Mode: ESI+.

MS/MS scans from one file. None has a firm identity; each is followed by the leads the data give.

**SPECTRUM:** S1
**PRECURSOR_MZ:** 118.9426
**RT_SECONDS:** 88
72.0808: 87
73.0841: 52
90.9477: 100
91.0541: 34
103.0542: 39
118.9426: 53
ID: Probably not a sample metabolite as such: iron adduct ion, FeCH3O3+. This scan alone may not settle the call. Confidence 0.94.

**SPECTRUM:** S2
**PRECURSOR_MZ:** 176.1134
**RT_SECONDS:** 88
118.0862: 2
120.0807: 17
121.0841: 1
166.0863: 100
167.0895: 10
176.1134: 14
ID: Unknown.

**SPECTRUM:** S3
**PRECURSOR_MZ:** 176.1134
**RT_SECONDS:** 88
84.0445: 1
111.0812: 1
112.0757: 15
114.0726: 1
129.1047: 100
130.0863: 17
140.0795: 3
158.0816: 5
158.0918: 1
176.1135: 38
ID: Unassigned.

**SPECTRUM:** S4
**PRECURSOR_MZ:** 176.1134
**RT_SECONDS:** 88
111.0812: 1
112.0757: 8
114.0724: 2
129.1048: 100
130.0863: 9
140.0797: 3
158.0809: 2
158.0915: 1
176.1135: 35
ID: No confident match or formula.

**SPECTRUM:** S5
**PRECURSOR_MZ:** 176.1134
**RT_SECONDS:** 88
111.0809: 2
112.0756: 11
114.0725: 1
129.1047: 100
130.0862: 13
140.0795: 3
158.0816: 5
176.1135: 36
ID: No confident match or formula.

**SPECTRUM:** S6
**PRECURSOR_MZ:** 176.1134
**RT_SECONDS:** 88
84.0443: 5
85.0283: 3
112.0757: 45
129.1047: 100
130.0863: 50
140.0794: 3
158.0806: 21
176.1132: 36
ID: No annotation.

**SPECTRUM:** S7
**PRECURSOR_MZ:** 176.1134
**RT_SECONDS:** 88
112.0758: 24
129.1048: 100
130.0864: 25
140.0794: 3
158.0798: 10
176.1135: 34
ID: Unassigned.

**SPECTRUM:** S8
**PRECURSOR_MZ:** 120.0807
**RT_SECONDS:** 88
74.0601: 4
103.0543: 5 <C8H7+ (NH3 lost)>
120.0808: 100 <C8H10N+ (precursor)>
ID: Ion formula C8H10N+; adduct and structure open. This scan alone may not settle the call. Confidence 0.98.

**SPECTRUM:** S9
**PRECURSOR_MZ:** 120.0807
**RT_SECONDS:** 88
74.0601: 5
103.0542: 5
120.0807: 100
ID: Ion formula C8H10N+; adduct and structure open. This scan alone may not settle the call.

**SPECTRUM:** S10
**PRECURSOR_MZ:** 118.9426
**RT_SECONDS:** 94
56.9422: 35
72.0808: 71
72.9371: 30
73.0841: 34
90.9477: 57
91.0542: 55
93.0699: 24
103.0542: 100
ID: Probably not a sample metabolite as such: iron adduct ion, FeCH3O3+. Confidence 0.96.

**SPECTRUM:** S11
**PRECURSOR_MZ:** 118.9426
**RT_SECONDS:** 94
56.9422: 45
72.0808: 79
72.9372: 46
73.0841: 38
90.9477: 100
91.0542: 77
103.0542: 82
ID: Probably not a sample metabolite as such: iron adduct ion, FeCH3O3+. Confidence 0.96.

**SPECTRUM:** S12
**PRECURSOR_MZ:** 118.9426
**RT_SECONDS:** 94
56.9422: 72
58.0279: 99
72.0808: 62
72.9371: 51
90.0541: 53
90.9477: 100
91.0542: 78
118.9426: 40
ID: Probably not a sample metabolite as such: iron adduct ion, FeCH3O3+. This scan alone may not settle the call. Confidence 0.94.

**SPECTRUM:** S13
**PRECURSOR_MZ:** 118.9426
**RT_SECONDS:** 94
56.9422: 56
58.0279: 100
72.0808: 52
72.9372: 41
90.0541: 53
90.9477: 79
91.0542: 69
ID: Probably not a sample metabolite as such: iron adduct ion, FeCH3O3+. This scan alone may not settle the call. Confidence 0.94.

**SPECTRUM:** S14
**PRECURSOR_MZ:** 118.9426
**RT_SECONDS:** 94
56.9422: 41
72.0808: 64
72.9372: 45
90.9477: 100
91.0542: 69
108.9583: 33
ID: Reads as inorganic or metal-containing ion. Confidence 0.80.

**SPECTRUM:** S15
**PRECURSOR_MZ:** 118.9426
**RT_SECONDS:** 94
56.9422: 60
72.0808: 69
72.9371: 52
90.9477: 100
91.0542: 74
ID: Reads as inorganic or metal-containing ion. Confidence 0.80.
